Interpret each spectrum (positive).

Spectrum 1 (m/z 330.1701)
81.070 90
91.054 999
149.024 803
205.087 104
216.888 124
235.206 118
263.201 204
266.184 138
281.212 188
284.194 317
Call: Likely Benzyl butyl phthalate, CCCCOC(=O)c1ccccc1C(=O)OCc1ccccc1 or a close isomer (C19H20O4, [M+NH4]+). Likely class: Benzene and substituted derivatives. (p = 0.88). Retention 1325 s.
Peak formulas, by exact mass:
- 81.070: C6H9+
- 91.054: C7H7+
- 149.024: C8H5O3+
- 205.087: C12H13O3+
Ranked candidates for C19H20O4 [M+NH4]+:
- Benzyl butyl phthalate, CCCCOC(=O)c1ccccc1C(=O)OCc1ccccc1: 0.42
- other: 0.58

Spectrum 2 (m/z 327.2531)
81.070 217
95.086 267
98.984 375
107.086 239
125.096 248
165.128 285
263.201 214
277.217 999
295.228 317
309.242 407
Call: C19H35O4+; most likely C19H34O4 as [M+H]+. No structure assigned. (p = 0.89). Retention 1325 s.
Peak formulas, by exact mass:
- 81.070: C6H9+
- 95.086: C7H11+
- 107.086: C8H11+
- 125.096: C8H13O+
- 165.128: C11H17O+
- 263.201: C17H27O2+ (C2H8O2 lost)
- 277.217: C18H29O2+ (CH6O2 lost)
- 295.228: C18H31O3+ (CH4O lost)
- 309.242: C19H33O3+ (H2O lost)

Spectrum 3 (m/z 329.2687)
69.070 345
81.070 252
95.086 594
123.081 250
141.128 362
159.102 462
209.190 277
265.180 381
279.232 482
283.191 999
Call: Ion formula probably C19H37O4+. (p = 0.85). Retention 1325 s.
Peak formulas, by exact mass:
- 69.070: C5H9+
- 81.070: C6H9+
- 95.086: C7H11+
- 123.081: C8H11O+
- 141.128: C9H17O+
- 159.102: C8H15O3+
- 209.190: C14H25O+
- 279.232: C18H31O2+ (CH6O2 lost)

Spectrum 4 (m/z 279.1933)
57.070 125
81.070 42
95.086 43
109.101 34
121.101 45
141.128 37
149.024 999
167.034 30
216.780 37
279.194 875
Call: The ion is C15H28NaO3+. Another ion of the same compound would help confirm this. Retention 1326 s.

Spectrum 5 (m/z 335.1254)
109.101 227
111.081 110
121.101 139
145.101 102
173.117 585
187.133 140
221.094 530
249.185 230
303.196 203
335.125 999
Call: The ion is C19H20NaO4+. Likely class: Benzene and substituted derivatives. Another ion of the same compound would help confirm this. (p = 0.98). Retention 1326 s.
Peak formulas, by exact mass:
- 109.101: C8H13+
- 111.081: C7H11O+
- 121.101: C9H13+
- 145.101: C11H13+
- 221.094: C14H14NaO+
- 335.125: precursor

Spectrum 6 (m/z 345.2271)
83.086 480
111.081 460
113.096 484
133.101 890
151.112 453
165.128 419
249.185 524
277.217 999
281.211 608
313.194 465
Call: C18H33O6+; most likely C18H32O6 as [M+H]+. No structure assigned. (p = 0.86). Retention 1326 s.
Peak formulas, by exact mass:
- 83.086: C6H11+
- 111.081: C7H11O+
- 113.096: C7H13O+
- 133.101: C10H13+
- 151.112: C10H15O+
- 165.128: C11H17O+
- 249.185: C16H25O2+ (C2H8O4 lost)
- 281.211: C17H29O3+ (CH2O2 + H2O lost)

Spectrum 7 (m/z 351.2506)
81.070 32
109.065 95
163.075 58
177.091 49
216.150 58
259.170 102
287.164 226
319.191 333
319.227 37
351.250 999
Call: Ion formula probably C19H36NaO4+. Retention 1327 s.

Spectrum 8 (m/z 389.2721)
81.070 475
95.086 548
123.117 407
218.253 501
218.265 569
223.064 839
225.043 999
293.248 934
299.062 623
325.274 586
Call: Small ions: 123.117 C9H15+, 95.086 C7H11+, 81.070 C6H9+. Retention 1327 s.

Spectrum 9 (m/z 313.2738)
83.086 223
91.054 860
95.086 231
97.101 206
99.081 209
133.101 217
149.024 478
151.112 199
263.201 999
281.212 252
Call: The ion is C19H37O3+. A better scan would help confirm this. (p = 0.94). Retention 1328 s.
Peak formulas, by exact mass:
- 83.086: C6H11+
- 91.054: C7H7+
- 95.086: C7H11+
- 97.101: C7H13+
- 99.081: C6H11O+
- 133.101: C10H13+
- 151.112: C10H15O+

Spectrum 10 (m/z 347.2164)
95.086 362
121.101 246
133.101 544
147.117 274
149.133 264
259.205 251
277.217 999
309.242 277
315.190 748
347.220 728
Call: Precursor loses CH4O to 315.190. Small ions: 149.133 C11H17+, 147.117 C11H15+, 133.101 C10H13+, 121.101 C9H13+, 95.086 C7H11+. Retention 1328 s.

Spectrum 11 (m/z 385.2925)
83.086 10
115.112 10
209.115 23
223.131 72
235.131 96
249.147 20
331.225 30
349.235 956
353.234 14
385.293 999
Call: The ion is C20H42NaO5+. Another ion of the same compound would help confirm this. Retention 1330 s.

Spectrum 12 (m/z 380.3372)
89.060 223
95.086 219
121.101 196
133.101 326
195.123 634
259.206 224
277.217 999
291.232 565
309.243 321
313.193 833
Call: The ion is C20H46NO5+. Likely class: Organooxygen compounds. A better scan would help confirm this. (p = 0.97). Retention 1331 s.
Peak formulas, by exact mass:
- 95.086: C7H11+
- 121.101: C9H13+
- 133.101: C10H13+
- 195.123: C8H19O5+

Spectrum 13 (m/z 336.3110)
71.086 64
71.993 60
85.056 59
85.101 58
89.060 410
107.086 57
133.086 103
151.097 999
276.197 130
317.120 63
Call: Likely Triethylene Glycol Monododecyl Ether, CCCCCCCCCCCCOCCOCCOCCO or a close isomer (C18H38O4, [M+NH4]+). (p = 0.90). Retention 1331 s.
Peak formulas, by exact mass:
- 71.086: C5H11+
- 85.101: C6H13+
- 107.086: C8H11+
- 151.097: C6H15O4+
Ranked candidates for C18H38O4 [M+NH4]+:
- Triethylene Glycol Monododecyl Ether, CCCCCCCCCCCCOCCOCCOCCO: 0.34
- 2-[2-[2-(10-methylundecoxy)ethoxy]ethoxy]ethanol, CC(C)CCCCCCCCCOCCOCCOCCO: 0.06
- 2-[2-[2-(3-methylundecoxy)ethoxy]ethoxy]ethanol, CCCCCCCCC(C)CCOCCOCCOCCO: 0.05
- 2-[2-[2-(9-methylundecoxy)ethoxy]ethoxy]ethanol, CCC(C)CCCCCCCCOCCOCCOCCO: 0.04
- 2-[2-[2-(5-methylundecoxy)ethoxy]ethoxy]ethanol, CCCCCCC(C)CCCCOCCOCCOCCO: 0.03
- other: 0.48

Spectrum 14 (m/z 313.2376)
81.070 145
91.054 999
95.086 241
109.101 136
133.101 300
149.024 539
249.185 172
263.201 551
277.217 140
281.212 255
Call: Tentatively the lipid FA 17:2;O2 methyl ester (C18H32O4, [M+H]+). (p = 0.51). Retention 1332 s.
Peak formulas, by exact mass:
- 81.070: C6H9+
- 91.054: C7H7+
- 95.086: C7H11+
- 109.101: C8H13+
- 133.101: C10H13+
- 249.185: C16H25O2+ (C2H8O2 lost)
- 263.201: C17H27O2+ (CH6O2 lost)
- 277.217: C18H29O2+ (2 H2O lost)
- 281.212: C17H29O3+ (CH4O lost)

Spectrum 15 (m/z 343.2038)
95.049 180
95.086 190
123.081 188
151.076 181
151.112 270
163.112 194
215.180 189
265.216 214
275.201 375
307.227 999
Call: Precursor loses HCl to 307.227. Small ions: 163.112 C11H15O+, 151.112 C10H15O+, 151.076 C9H11O2+, 123.081 C8H11O+, 95.086 C7H11+, 95.049 C6H7O+. Retention 1332 s.

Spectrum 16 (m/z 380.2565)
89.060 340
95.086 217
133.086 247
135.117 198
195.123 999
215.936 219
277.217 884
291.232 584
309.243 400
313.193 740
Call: Tentative formulas, best first: C18H39NO5P+ (95% of fragment height). Small ions: 135.117 C10H15+, 133.086 C6H13O3+, 95.086 C7H11+, 89.060 C4H9O2+. Possible markers: 133.086 (polyethylene glycol unit), 89.060 (polyethylene glycol unit). Retention 1333 s.

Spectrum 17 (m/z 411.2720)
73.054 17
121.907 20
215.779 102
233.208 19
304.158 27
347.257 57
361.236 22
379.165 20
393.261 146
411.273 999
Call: Precursor loses H2O to 393.261, CH2O2 + H2O to 347.257. Retention 1333 s.

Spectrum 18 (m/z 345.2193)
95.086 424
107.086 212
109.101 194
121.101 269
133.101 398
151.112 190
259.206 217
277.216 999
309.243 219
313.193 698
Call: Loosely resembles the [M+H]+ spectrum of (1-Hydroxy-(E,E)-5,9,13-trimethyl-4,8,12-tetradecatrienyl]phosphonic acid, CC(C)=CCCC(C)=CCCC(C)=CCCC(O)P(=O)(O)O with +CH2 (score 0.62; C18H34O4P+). Tentative formulas, best first: C18H34O4P+ (95% of fragment height); C20H34KO2+ (95% of fragment height). Precursor loses CH4O to 313.193, HCl to 309.243. Small ions: 151.112 C10H15O+, 133.101 C10H13+, 121.101 C9H13+, 109.101 C8H13+, 107.086 C8H11+, 95.086 C7H11+. Retention 1334 s.

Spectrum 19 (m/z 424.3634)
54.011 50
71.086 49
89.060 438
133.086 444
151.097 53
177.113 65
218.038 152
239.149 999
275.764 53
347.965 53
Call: Likely Laureth-5, CCCCCCCCCCCCOCCOCCOCCOCCOCCO or a close isomer (C22H46O6, [M+NH4]+). Likely class: Organooxygen compounds. (p = 0.75). Retention 1335 s.
Peak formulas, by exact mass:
- 71.086: C5H11+
- 151.097: C6H15O4+
- 239.149: C10H23O6+
Ranked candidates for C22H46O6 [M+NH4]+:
- Laureth-5, CCCCCCCCCCCCOCCOCCOCCOCCOCCO: 0.47
- CCCCCCCCCCC(C)OCCOCCOCCOCCOCCO: 0.17
- CCCCCCCCCC(CC)OCCOCCOCCOCCOCCO: 0.09
- CCCCCCCC(CCCC)OCCOCCOCCOCCOCCO: 0.04
- other: 0.23

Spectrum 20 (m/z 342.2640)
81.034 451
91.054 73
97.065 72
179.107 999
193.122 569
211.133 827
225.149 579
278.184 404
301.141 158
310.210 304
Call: Tentative formulas, best first: C19H36NO4+ (57% of fragment height). Assuming C19H36NO4+: fragment formulas: 225.149 C13H21O3+, 211.133 C12H19O3+, 179.107 C11H15O2+, 97.065 C6H9O+, 91.054 C7H7+, 81.034 C5H5O+. Retention 1336 s.

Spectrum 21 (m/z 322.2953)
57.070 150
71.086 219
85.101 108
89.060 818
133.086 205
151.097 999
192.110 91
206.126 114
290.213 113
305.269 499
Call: Likely 2-[2-(2-undecoxyethoxy)ethoxy]ethanol, CCCCCCCCCCCOCCOCCOCCO or a close isomer (C17H36O4, [M+NH4]+). Likely class: Organooxygen compounds. (p = 0.70). Retention 1337 s.
Peak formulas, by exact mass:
- 57.070: C4H9+
- 71.086: C5H11+
- 85.101: C6H13+
- 151.097: C6H15O4+
- 305.269: C17H37O4+ (NH3 lost)
Ranked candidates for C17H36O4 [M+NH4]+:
- 2-[2-(2-undecoxyethoxy)ethoxy]ethanol, CCCCCCCCCCCOCCOCCOCCO: 0.70
- other: 0.30

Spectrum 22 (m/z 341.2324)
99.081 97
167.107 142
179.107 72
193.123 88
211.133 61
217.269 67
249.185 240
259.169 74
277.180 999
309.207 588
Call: C19H33O5+; most likely C19H32O5 as [M+H]+. No structure assigned. (p = 0.87). Retention 1337 s.
Peak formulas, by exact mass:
- 99.081: C6H11O+
- 167.107: C10H15O2+
- 179.107: C11H15O2+
- 193.123: C12H17O2+
- 211.133: C12H19O3+
- 249.185: C16H25O2+ (C3H8O3 lost)
- 259.169: C17H23O2+ (C2H10O3 lost)
- 277.180: C17H25O3+ (C2H8O2 lost)
- 309.207: C18H29O4+ (CH4O lost)

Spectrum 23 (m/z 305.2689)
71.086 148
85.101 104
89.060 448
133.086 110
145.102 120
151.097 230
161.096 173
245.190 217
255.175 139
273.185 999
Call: Small ions: 151.097 C6H15O4+, 133.086 C6H13O3+, 89.060 C4H9O2+, 85.101 C6H13+, 71.086 C5H11+. Possible markers: 89.060 (polyethylene glycol unit). Retention 1338 s.

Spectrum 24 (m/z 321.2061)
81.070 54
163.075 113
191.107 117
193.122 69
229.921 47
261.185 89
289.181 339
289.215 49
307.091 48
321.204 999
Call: Tentative formulas, best first: C19H29O4+ (66% of fragment height). Top candidate: [M+H]+ of C19H28O4. Assuming C19H29O4+: fragment formulas: 289.181 C18H25O3+, 261.185 C17H25O2+, 193.122 C12H17O2+, 191.107 C12H15O2+, 163.075 C10H11O2+, 81.070 C6H9+. Precursor loses CH4O to 289.181, C2H4O2 to 261.185. Retention 1343 s.

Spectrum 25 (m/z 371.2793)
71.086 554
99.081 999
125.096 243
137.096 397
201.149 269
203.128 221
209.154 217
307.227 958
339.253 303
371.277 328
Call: C21H39O5+; most likely C21H38O5 as [M+H]+. No structure assigned. Likely class: Fatty Acyls. (p = 0.89). Retention 1344 s.
Peak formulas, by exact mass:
- 71.086: C5H11+
- 99.081: C6H11O+
- 125.096: C8H13O+
- 137.096: C9H13O+
- 201.149: C11H21O3+
- 203.128: C10H19O4+
- 209.154: C13H21O2+
- 307.227: C19H31O3+ (C2H8O2 lost)
- 339.253: C20H35O4+ (CH4O lost)
- 371.277: precursor

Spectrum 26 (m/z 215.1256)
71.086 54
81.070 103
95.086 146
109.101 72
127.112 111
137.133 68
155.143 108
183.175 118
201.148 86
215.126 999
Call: Small ions: 71.086 C5H11+. Retention 1349 s.

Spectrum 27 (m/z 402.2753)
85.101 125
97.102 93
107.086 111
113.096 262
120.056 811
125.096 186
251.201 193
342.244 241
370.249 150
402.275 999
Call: Ion formula probably C23H36N3O3+. (p = 0.70). Retention 1349 s.
Peak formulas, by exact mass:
- 85.101: C6H13+
- 97.102: C7H13+
- 107.086: C8H11+
- 113.096: C7H13O+
- 120.056: C6H6N3+
- 125.096: C8H13O+
- 251.201: C16H27O2+
- 342.244: C22H32NO2+ (CH4N2O lost)
- 370.249: C22H32N3O2+ (CH4O lost)
- 402.275: precursor

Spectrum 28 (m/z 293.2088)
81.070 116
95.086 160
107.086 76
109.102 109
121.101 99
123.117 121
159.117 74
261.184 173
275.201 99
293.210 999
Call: C16H30NaO3+; most likely C16H30O3 as [M+Na]+. No structure assigned. Another ion of the same compound would help confirm this. (p = 0.84). Retention 1349 s.
Peak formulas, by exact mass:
- 81.070: C6H9+
- 95.086: C7H11+
- 107.086: C8H11+
- 109.102: C8H13+
- 121.101: C9H13+
- 123.117: C9H15+
- 159.117: C12H15+
- 293.210: precursor

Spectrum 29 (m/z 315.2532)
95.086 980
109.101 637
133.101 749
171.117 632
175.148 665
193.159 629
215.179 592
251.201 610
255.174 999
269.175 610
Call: Ion formula probably C18H35O4+. (p = 0.68). Retention 1351 s.
Peak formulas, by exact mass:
- 95.086: C7H11+
- 109.101: C8H13+
- 133.101: C10H13+
- 171.117: C13H15+
- 215.179: C16H23+
- 251.201: C16H27O2+ (C2H8O2 lost)

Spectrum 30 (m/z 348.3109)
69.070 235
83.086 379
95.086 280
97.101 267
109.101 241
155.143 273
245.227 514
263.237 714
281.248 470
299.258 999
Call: C19H42NO4+; most likely C19H38O4 as [M+NH4]+. No structure assigned. Likely class: Fatty Acyls. (p = 0.99). Retention 1354 s.
Peak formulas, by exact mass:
- 69.070: C5H9+
- 83.086: C6H11+
- 95.086: C7H11+
- 97.101: C7H13+
- 109.101: C8H13+
- 155.143: C10H19O+
- 245.227: C18H29+
- 263.237: C18H31O+ (CH11NO3 lost)
- 281.248: C18H33O2+ (CH9NO2 lost)
- 299.258: C18H35O3+ (CH7NO lost)
Ranked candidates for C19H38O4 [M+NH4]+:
- 10-hydroxy-9-methoxyoctadecanoic acid, CCCCCCCCC(O)C(CCCCCCCC(=O)O)OC: 0.10
- 9-hydroxy-10-methoxyoctadecanoic acid, CCCCCCCCC(OC)C(O)CCCCCCCC(=O)O: 0.06
- other: 0.84

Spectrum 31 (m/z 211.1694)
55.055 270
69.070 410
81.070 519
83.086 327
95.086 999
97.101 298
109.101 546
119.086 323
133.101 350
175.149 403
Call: Probably FA 13:1;O, C13H24O3, as [M+H-H2O]+. (p = 0.73). Retention 1354 s.
Peak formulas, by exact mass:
- 55.055: C4H7+
- 69.070: C5H9+
- 81.070: C6H9+
- 83.086: C6H11+
- 95.086: C7H11+
- 97.101: C7H13+
- 109.101: C8H13+
- 133.101: C10H13+ (C3H10O2 lost)
- 175.149: C13H19+ (2 H2O lost)

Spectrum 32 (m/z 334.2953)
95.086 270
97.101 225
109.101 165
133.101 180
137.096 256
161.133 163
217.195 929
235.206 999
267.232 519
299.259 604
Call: [M+NH4]+ of C18H36O4; a weak lead is methyl 10-hydroxy-9-methoxyhexadecanoate, CCCCCCC(O)C(CCCCCCCC(=O)OC)OC or something close to it. Likely class: Fatty Acyls. (p = 0.51). Retention 1355 s.
Peak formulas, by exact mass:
- 95.086: C7H11+
- 97.101: C7H13+
- 109.101: C8H13+
- 133.101: C10H13+
- 137.096: C9H13O+
- 161.133: C12H17+
- 217.195: C16H25+
- 235.206: C16H27O+ (C2H13NO3 lost)
- 267.232: C17H31O2+ (CH9NO2 lost)
- 299.259: C18H35O3+ (H2O + NH3 lost)
Ranked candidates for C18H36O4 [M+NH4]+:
- methyl 10-hydroxy-9-methoxyhexadecanoate, CCCCCCC(O)C(CCCCCCCC(=O)OC)OC: 0.27
- other: 0.73

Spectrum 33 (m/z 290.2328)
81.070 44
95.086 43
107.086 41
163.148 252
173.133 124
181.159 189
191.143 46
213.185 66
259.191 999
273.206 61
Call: [M+NH4]+ of C15H28O4; a weak lead is Dimethyl brassylate, COC(=O)CCCCCCCCCCCC(=O)OC or something close to it. Likely class: Fatty Acyls. (p = 0.51). Retention 1355 s.
Peak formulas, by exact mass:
- 81.070: C6H9+
- 95.086: C7H11+
- 107.086: C8H11+
- 163.148: C12H19+
- 173.133: C13H17+
- 181.159: C12H21O+
- 191.143: C13H19O+ (C2H13NO3 lost)
- 213.185: C13H25O2+ (C2H7NO2 lost)
- 259.191: C14H27O4+ (CH5N lost)
- 273.206: C15H29O4+ (NH3 lost)
Ranked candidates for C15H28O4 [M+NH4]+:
- Dimethyl brassylate, COC(=O)CCCCCCCCCCCC(=O)OC: 0.27
- other: 0.73

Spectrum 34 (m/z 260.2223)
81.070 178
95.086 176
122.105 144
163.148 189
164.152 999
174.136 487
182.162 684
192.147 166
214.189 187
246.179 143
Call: C14H30NO3+; most likely C14H26O3 as [M+NH4]+. No structure assigned. Much of the strong signal is not assigned to this ion. Retention 1355 s.

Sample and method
Source given for the study: environmental samples
Study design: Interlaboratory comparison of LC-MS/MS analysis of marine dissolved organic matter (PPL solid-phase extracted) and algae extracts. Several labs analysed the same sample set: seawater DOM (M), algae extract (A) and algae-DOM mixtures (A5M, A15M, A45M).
Sample metadata: extract: PPL solid-phase extraction; material: algae extract 45% in marine DOM; method: laboratory 24
Project: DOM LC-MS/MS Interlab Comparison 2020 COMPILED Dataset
